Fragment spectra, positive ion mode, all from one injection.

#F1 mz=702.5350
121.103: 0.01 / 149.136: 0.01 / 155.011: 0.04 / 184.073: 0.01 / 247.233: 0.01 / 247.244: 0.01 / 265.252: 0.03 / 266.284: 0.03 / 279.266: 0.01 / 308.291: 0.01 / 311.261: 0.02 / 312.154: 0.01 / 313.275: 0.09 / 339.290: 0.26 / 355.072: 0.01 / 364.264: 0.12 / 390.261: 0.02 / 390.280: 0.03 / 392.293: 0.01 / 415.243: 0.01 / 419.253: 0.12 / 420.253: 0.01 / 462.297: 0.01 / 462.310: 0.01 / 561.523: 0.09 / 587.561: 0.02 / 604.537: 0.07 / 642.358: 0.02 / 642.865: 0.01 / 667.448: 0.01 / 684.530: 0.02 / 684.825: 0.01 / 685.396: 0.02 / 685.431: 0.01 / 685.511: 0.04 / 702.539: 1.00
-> Best ion formula, uncertain: C35H76NO12+. The call may need more than this one scan. tR 13.9 min.
Peaks: 702.539: C35H76NO12+ precursor; 685.511: C35H73O12+; 684.530: C35H74NO11+; 364.264: C25H34NO+; 339.290: C21H39O3+; 313.275: C19H37O3+; 266.284: C18H36N+; 265.252: C18H33O+

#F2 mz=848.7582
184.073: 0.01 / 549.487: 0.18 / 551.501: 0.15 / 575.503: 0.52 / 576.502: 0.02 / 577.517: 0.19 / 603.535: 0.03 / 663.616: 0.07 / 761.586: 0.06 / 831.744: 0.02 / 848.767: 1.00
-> Best ion formula, uncertain: C53H100NO6+. tR 14.5 min.

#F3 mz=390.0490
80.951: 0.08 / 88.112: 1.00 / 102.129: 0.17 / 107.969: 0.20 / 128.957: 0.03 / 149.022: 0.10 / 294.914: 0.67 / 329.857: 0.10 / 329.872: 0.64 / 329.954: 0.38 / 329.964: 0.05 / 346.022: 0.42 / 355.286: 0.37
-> By mass alone: 102.129 C6H16N+, 88.112 C5H14N+. tR 14.8 min.

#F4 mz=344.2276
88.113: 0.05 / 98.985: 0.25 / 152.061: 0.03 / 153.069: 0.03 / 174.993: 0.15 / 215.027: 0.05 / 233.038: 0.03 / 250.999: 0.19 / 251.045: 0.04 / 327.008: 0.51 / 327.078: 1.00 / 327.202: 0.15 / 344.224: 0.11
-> Precursor loses NH3 to 327.202. By mass alone: 88.113 C5H14N+. tR 15.4 min.

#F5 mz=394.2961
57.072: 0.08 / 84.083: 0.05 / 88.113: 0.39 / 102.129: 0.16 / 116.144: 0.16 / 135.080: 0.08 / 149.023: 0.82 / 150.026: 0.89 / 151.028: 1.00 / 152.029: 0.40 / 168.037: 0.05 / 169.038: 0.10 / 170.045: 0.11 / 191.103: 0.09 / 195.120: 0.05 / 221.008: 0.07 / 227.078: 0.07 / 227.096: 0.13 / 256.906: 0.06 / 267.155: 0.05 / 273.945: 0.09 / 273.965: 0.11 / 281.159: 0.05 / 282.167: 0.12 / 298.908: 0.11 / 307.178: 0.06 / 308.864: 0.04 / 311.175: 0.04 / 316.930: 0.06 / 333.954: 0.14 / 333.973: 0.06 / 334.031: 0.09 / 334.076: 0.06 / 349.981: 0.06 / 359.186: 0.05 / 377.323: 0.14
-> By mass alone: 116.144 C7H18N+, 102.129 C6H16N+. tR 15.8 min.

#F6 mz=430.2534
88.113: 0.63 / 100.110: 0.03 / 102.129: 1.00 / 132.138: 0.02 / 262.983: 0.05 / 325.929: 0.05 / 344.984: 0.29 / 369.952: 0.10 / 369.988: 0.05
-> By mass alone: 102.129 C6H16N+, 88.113 C5H14N+. tR 16.2 min.

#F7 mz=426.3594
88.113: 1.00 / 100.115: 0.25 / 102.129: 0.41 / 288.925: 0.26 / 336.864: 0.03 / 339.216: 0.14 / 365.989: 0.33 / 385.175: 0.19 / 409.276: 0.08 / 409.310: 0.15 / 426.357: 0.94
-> By mass alone: 102.129 C6H16N+, 88.113 C5H14N+. tR 17.6 min.

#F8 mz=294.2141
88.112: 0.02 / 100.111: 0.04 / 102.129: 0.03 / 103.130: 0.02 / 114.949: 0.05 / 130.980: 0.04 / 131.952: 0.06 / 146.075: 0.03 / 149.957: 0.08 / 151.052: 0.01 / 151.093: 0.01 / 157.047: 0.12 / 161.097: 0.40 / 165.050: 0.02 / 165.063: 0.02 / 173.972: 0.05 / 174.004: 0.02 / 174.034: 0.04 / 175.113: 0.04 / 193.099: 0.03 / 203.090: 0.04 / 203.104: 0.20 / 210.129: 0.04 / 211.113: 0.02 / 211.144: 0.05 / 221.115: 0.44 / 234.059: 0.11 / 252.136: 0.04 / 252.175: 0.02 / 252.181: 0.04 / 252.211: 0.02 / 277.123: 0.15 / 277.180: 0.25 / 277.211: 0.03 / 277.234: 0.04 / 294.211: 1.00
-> By mass alone: 100.111 C6H14N+, 88.112 C5H14N+. tR 18.9 min.

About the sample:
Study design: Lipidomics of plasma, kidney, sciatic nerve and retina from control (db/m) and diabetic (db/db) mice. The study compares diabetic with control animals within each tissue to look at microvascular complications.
Run type: pooled QC
Data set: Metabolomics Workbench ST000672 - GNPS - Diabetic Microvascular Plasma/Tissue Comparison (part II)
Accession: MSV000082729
